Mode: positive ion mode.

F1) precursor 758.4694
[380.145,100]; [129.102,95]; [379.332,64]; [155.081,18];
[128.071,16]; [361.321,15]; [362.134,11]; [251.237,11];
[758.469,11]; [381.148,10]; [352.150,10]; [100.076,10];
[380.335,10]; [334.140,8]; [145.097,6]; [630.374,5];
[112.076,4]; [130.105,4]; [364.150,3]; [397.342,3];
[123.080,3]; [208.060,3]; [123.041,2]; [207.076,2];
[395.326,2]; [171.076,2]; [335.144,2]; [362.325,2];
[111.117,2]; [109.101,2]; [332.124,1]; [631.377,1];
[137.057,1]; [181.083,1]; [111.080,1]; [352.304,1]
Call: Likely formula C40H63N5O9 ([M+H]+, ion C40H64N5O9+). Class: Peptidomimetics. Eluted at 483 s.
Peak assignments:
758.469: precursor
630.374: C34H52N3O8+
380.145: C17H22N3O7+
379.332: C23H43N2O2+
362.134: C17H20N3O6+
361.321: C23H41N2O+
352.150: C16H22N3O6+
334.140: C16H20N3O5+
251.237: C17H31O+
155.081: C7H11N2O2+
145.097: C6H13N2O2+
129.102: C6H13N2O+
128.071: C6H10NO2+
112.076: C6H10NO+
100.076: C5H10NO+

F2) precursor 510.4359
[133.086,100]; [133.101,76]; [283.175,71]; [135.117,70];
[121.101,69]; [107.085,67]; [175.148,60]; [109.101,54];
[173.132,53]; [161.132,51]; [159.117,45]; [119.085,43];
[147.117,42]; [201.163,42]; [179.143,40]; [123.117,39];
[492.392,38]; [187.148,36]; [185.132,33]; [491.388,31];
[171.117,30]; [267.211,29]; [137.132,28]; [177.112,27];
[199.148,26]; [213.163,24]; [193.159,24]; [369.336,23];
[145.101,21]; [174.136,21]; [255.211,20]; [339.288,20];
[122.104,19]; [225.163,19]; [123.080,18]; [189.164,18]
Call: Likely formula C27H56O7 ([M+NH4]+, ion C27H60NO7+). A better scan would help confirm this. Eluted at 483 s.
Peak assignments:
283.175: C12H27O7+
267.211: C20H27+
255.211: C19H27+
225.163: C17H21+
213.163: C16H21+
201.163: C15H21+
199.148: C15H19+
193.159: C13H21O+
189.164: C14H21+
187.148: C14H19+
185.132: C14H17+
179.143: C12H19O+
175.148: C13H19+
173.132: C13H17+
171.117: C13H15+
161.132: C12H17+
159.117: C12H15+
147.117: C11H15+
145.101: C11H13+
137.132: C10H17+
135.117: C10H15+
133.101: C10H13+
123.117: C9H15+
123.080: C8H11O+
121.101: C9H13+
119.085: C9H11+
109.101: C8H13+
107.085: C8H11+
Candidates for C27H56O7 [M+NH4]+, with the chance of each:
CCCCCCCCCCCCCCCOCCOCCOCCOCCOCCOCCO 0.27
CCCCCCCCCCCCCC(C)OCCOCCOCCOCCOCCOCCO (in silico) 0.04
something else 0.69

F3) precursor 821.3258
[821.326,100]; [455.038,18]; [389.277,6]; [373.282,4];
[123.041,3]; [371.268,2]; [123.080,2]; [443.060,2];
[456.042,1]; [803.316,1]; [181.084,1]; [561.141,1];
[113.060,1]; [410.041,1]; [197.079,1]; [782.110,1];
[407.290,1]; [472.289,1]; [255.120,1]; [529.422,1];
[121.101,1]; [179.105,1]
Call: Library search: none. Formula: undetermined. Low-mass fragments fit 123.080 C8H11O+, 113.060 C6H9O2+. Eluted at 485 s.

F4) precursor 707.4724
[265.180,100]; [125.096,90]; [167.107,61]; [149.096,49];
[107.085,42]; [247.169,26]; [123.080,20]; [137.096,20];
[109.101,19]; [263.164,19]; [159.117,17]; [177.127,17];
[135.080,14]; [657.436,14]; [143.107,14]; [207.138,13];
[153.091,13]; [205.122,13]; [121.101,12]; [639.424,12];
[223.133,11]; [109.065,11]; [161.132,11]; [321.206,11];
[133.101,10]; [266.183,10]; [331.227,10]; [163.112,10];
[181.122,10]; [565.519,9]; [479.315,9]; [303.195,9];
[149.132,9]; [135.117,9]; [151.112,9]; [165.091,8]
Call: Ion formula C40H67O10+; adduct and structure open. Eluted at 486 s.
Peak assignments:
657.436: C39H61O8+
639.424: C39H59O7+
331.227: C21H31O3+
321.206: C19H29O4+
303.195: C19H27O3+
265.180: C16H25O3+
263.164: C16H23O3+
247.169: C16H23O2+
223.133: C13H19O3+
207.138: C13H19O2+
205.122: C13H17O2+
181.122: C11H17O2+
177.127: C12H17O+
167.107: C10H15O2+
165.091: C10H13O2+
163.112: C11H15O+
161.132: C12H17+
159.117: C12H15+
153.091: C9H13O2+
151.112: C10H15O+
149.132: C11H17+
149.096: C10H13O+
143.107: C8H15O2+
137.096: C9H13O+
135.117: C10H15+
135.080: C9H11O+
133.101: C10H13+
125.096: C8H13O+
123.080: C8H11O+
121.101: C9H13+
109.101: C8H13+
109.065: C7H9O+
107.085: C8H11+
Candidates, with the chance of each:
Nigericin, COC1CC(CC2CCC(C)C(C(C)C(=O)O)O2)OC2(OC(C)(C3CCC(C)(C4OC(C5OC(O)(CO)C(C)CC5C)CC4C)O3)CC2C)C1C as [M+H-H2O]+ 0.20
COC1CC(CC2CCC(C)C(C(C)C(=O)O)O2)OC2(OC(C)(C3CCC(C)(C4OC(C5OC(C=O)C(C)CC5C)CC4C)O3)CC2C)C1C as [M+H]+ 0.08
Abierixin, COC1CC(CC(O)CCC(C)C=C(C)C(=O)O)OC2(OC(C)(C3CCC(C)(C4OC(C5OC(O)(CO)C(C)CC5C)CC4C)O3)CC2C)C1C as [M+H-H2O]+ 0.06
something else 0.66

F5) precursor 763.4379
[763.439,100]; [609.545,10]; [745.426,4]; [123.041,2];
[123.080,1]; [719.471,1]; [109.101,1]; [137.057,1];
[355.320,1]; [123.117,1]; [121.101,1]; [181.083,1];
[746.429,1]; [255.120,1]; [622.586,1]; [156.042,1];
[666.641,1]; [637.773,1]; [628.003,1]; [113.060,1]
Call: Ion formula C40H68KO11+; adduct and structure open. Another ion of the same compound would help confirm this. Eluted at 487 s.

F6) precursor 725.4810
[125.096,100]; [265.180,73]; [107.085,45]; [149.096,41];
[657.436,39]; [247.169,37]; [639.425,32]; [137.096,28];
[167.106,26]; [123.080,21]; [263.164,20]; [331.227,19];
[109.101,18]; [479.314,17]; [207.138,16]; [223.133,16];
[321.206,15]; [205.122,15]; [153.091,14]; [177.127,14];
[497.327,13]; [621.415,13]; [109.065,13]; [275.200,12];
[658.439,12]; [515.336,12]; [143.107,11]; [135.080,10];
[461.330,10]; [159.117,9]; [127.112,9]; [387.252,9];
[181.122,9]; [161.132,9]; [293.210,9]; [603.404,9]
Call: Tentatively Nigericin, COC1CC(CC2CCC(C)C(C(C)C(=O)O)O2)OC2(OC(C)(C3CCC(C)(C4OC(C5OC(O)(CO)C(C)CC5C)CC4C)O3)CC2C)C1C or a related isomer (C40H68O11, [M+H]+). Eluted at 488 s.
Peak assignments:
657.436: C39H61O8+
639.425: C39H59O7+
621.415: C39H57O6+
387.252: C24H35O4+
331.227: C21H31O3+
321.206: C19H29O4+
293.210: C18H29O3+
275.200: C18H27O2+
265.180: C16H25O3+
263.164: C16H23O3+
247.169: C16H23O2+
223.133: C13H19O3+
207.138: C13H19O2+
205.122: C13H17O2+
181.122: C11H17O2+
177.127: C12H17O+
167.106: C10H15O2+
161.132: C12H17+
159.117: C12H15+
153.091: C9H13O2+
149.096: C10H13O+
143.107: C8H15O2+
137.096: C9H13O+
135.080: C9H11O+
127.112: C8H15O+
125.096: C8H13O+
123.080: C8H11O+
109.101: C8H13+
109.065: C7H9O+
107.085: C8H11+
Candidates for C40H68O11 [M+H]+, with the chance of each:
Nigericin, COC1CC(CC2CCC(C)C(C(C)C(=O)O)O2)OC2(OC(C)(C3CCC(C)(C4OC(C5OC(O)(CO)C(C)CC5C)CC4C)O3)CC2C)C1C 0.19
Abierixin, COC1CC(CC(O)CCC(C)C=C(C)C(=O)O)OC2(OC(C)(C3CCC(C)(C4OC(C5OC(O)(CO)C(C)CC5C)CC4C)O3)CC2C)C1C 0.13
CC1CC(C)C(O)(CO)OC1C1CC(C)C(C2(C)CCC(C3(C)CC(C)C4(OC(CC5CCC(C)C(C(C)C(=O)O)O5)CC(CO)C4C)O3)O2)O1 0.04
something else 0.64

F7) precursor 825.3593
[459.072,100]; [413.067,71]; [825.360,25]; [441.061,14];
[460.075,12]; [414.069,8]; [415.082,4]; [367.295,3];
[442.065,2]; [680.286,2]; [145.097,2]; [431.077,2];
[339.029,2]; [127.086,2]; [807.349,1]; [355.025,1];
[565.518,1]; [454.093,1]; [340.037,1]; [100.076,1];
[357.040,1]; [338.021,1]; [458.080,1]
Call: Tentative composition C44H59KNaO11+. Another ion of the same compound would help confirm this. Eluted at 488 s.

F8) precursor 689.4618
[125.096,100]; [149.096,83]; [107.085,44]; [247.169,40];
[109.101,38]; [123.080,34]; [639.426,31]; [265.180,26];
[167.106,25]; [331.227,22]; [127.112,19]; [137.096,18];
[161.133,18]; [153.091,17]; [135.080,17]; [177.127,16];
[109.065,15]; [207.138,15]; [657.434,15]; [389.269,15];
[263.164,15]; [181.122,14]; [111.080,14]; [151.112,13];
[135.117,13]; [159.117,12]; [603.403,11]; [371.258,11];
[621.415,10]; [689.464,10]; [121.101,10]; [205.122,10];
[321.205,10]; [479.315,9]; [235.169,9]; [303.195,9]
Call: Tentative composition C40H65O9+. Eluted at 488 s.
Peak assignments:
689.464: precursor
657.434: C39H61O8+
639.426: C39H59O7+
621.415: C39H57O6+
603.403: C39H55O5+
389.269: C24H37O4+
371.258: C24H35O3+
331.227: C21H31O3+
321.205: C19H29O4+
303.195: C19H27O3+
265.180: C16H25O3+
263.164: C16H23O3+
247.169: C16H23O2+
235.169: C15H23O2+
207.138: C13H19O2+
205.122: C13H17O2+
181.122: C11H17O2+
177.127: C12H17O+
167.106: C10H15O2+
161.133: C12H17+
159.117: C12H15+
153.091: C9H13O2+
151.112: C10H15O+
149.096: C10H13O+
137.096: C9H13O+
135.117: C10H15+
135.080: C9H11O+
127.112: C8H15O+
125.096: C8H13O+
123.080: C8H11O+
121.101: C9H13+
111.080: C7H11O+
109.101: C8H13+
109.065: C7H9O+
107.085: C8H11+
Candidates, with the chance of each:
Nigericin, COC1CC(CC2CCC(C)C(C(C)C(=O)O)O2)OC2(OC(C)(C3CCC(C)(C4OC(C5OC(O)(CO)C(C)CC5C)CC4C)O3)CC2C)C1C as [M+H-2H2O]+ 0.20
COC1CC(CC2CCC(C)C(C(C)C(=O)O)O2)OC2(OC(C)(C3CCC(C)(C4OC(C5OC(C=O)C(C)CC5C)CC4C)O3)CC2C)C1C as [M+H-H2O]+ 0.07
Abierixin, COC1CC(CC(O)CCC(C)C=C(C)C(=O)O)OC2(OC(C)(C3CCC(C)(C4OC(C5OC(O)(CO)C(C)CC5C)CC4C)O3)CC2C)C1C as [M+H-2H2O]+ 0.06
something else 0.67

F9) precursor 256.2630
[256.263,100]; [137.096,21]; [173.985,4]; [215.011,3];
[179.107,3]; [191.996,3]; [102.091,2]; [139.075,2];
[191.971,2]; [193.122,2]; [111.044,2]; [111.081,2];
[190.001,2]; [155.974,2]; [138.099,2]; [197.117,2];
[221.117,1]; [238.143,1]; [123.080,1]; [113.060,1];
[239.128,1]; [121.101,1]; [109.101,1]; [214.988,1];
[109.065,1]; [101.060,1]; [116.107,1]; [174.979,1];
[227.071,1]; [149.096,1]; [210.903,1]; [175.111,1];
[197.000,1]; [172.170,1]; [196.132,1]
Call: Tentative composition C16H34NO+. The call may need more than this one scan. Eluted at 489 s.

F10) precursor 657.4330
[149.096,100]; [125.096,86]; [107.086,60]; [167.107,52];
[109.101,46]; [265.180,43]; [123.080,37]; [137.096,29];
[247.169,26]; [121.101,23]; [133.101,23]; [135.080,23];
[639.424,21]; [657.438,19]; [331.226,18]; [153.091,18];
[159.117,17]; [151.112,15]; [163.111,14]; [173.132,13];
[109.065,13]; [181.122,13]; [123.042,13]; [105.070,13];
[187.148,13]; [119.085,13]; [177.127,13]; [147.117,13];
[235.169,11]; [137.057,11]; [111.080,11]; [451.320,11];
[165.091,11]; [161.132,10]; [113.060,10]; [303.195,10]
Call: Tentatively C=CC=CCCC1CC(C)(O)CC2OC3CC4OC5CC(C)C(CCC=C(C)C(C)=CC=O)OC5(C)CC(O)C4OC3(C)CCC2O1 or a related isomer (C39H60O8, [M+H]+). Eluted at 489 s.
Peak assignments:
657.438: precursor
639.424: C39H59O7+
451.320: C30H43O3+
331.226: C21H31O3+
303.195: C19H27O3+
265.180: C16H25O3+
247.169: C16H23O2+
235.169: C15H23O2+
187.148: C14H19+
181.122: C11H17O2+
177.127: C12H17O+
173.132: C13H17+
167.107: C10H15O2+
165.091: C10H13O2+
163.111: C11H15O+
161.132: C12H17+
159.117: C12H15+
153.091: C9H13O2+
151.112: C10H15O+
149.096: C10H13O+
147.117: C11H15+
137.096: C9H13O+
135.080: C9H11O+
133.101: C10H13+
125.096: C8H13O+
123.080: C8H11O+
121.101: C9H13+
119.085: C9H11+
113.060: C6H9O2+
111.080: C7H11O+
109.101: C8H13+
109.065: C7H9O+
107.086: C8H11+
105.070: C8H9+
Candidates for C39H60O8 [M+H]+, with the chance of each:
C=CC=CCCC1OC2CCC3(C)OC4C(O)CC5(C)OC(CCC=C(C)C(C)=CC=O)C(C)CC5OC4CC3OC2CCC1(C)O 0.23
C=CC=CCCC1CC(C)(O)CC2OC3CC4OC5CC(C)C(CCC=C(C)C(C)=CC=O)OC5(C)CC(O)C4OC3(C)CCC2O1 0.07
something else 0.70

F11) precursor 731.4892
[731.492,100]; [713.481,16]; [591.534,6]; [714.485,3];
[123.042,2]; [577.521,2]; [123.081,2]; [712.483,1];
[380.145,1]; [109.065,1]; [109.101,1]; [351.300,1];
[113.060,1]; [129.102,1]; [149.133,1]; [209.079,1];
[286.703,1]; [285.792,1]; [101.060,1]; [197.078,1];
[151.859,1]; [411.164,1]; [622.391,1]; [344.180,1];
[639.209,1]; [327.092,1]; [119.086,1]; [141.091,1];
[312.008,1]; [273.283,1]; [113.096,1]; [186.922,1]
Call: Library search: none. Formula: undetermined. Low-mass fragments fit 123.081 C8H11O+, 109.065 C7H9O+. Eluted at 489 s.

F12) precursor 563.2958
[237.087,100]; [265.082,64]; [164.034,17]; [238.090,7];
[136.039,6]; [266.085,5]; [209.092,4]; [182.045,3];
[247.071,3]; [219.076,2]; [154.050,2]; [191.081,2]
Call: Tentatively CCCCCCCC1C(=O)OC(C)C(NC(=O)c2cccc(NC=O)c2O)C(=O)OC(C)C1OC(=O)CC(C)C or a related isomer (C29H42N2O9, [M+H]+). Class: Benzene and substituted derivatives. Eluted at 493 s.
Peak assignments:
265.082: C12H13N2O5+
237.087: C11H13N2O4+
164.034: C8H6NO3+
136.039: C7H6NO2+
Candidates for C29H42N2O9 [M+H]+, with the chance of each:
CCCCCCCC1C(=O)OC(C)C(NC(=O)c2cccc(NC=O)c2O)C(=O)OC(C)C1OC(=O)CC(C)C 0.19
something else 0.81

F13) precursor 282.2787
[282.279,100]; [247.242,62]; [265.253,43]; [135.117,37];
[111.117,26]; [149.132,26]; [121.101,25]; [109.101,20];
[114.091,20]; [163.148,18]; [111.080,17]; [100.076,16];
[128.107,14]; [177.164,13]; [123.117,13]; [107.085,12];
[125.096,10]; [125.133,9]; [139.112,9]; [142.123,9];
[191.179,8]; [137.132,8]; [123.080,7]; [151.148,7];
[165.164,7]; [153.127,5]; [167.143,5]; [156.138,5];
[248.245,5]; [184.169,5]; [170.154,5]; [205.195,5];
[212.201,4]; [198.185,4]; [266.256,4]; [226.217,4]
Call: Tentatively the lipid FA 18:1 amide (C18H35NO, [M+H]+). Eluted at 493 s.
Peak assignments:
282.279: precursor
265.253: C18H33O+
247.242: C18H31+
226.217: C14H28NO+
212.201: C13H26NO+
205.195: C15H25+
198.185: C12H24NO+
184.169: C11H22NO+
170.154: C10H20NO+
167.143: C11H19O+
165.164: C12H21+
156.138: C9H18NO+
153.127: C10H17O+
151.148: C11H19+
149.132: C11H17+
142.123: C8H16NO+
139.112: C9H15O+
137.132: C10H17+
135.117: C10H15+
128.107: C7H14NO+
125.133: C9H17+
125.096: C8H13O+
123.117: C9H15+
123.080: C8H11O+
121.101: C9H13+
114.091: C6H12NO+
111.117: C8H15+
111.080: C7H11O+
109.101: C8H13+
107.085: C8H11+
100.076: C5H10NO+

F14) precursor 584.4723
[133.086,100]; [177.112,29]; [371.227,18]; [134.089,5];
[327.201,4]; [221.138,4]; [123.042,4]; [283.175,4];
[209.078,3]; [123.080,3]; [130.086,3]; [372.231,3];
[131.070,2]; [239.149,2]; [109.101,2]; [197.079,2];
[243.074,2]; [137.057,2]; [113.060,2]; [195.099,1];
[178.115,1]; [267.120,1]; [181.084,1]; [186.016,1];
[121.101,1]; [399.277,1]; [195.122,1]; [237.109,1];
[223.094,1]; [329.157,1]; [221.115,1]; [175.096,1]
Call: Tentative composition C30H66NO9+. Class: Organooxygen compounds. Eluted at 494 s.
Peak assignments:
371.227: C16H35O9+
327.201: C14H31O8+
221.138: C10H21O5+
177.112: C8H17O4+
133.086: C6H13O3+
Candidates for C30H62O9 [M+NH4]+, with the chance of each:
CCCCCCCCCCCCCCOCCOCCOCCOCCOCCOCCOCCOCCO 0.47
something else 0.53

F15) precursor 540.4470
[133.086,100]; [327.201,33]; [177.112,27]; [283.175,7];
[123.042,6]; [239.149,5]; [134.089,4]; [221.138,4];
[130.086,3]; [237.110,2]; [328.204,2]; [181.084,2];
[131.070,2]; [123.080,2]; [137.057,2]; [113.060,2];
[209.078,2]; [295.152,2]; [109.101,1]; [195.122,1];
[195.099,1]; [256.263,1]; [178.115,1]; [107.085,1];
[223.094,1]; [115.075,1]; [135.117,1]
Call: Tentatively CCCCCCCCCCCCCCOCCOCCOCCOCCOCCOCCOCCO or a related isomer (C28H58O8, [M+NH4]+). Eluted at 495 s.
Peak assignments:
327.201: C14H31O8+
283.175: C12H27O7+
239.149: C10H23O6+
Candidates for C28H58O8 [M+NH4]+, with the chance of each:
CCCCCCCCCCCCCCOCCOCCOCCOCCOCCOCCOCCO 0.51
CCCCCCCCCCCCC(C)OCCOCCOCCOCCOCCOCCOCCO (in silico) 0.03
something else 0.46

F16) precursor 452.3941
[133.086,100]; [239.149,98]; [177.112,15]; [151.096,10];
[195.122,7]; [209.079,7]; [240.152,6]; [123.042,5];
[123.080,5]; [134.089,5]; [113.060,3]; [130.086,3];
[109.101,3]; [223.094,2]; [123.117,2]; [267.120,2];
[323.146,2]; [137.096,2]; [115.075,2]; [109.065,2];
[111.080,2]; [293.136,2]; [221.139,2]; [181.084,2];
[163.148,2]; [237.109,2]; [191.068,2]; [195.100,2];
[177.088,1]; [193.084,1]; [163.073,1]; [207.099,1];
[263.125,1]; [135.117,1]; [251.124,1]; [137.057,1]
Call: Likely formula C24H50O6 ([M+NH4]+, ion C24H54NO6+). Class: Organooxygen compounds. Eluted at 497 s.
Peak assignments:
239.149: C10H23O6+
195.122: C8H19O5+
151.096: C6H15O4+
123.080: C8H11O+
Candidates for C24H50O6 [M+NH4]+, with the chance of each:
CCCCCCCCCCCCCCOCCOCCOCCOCCOCCO 0.30
CCCCCCCCCCCCC(C)OCCOCCOCCOCCOCCO (in silico) 0.05
something else 0.65

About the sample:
Mass spectrometer: Q Exactive
Run type: pooled QC
Method: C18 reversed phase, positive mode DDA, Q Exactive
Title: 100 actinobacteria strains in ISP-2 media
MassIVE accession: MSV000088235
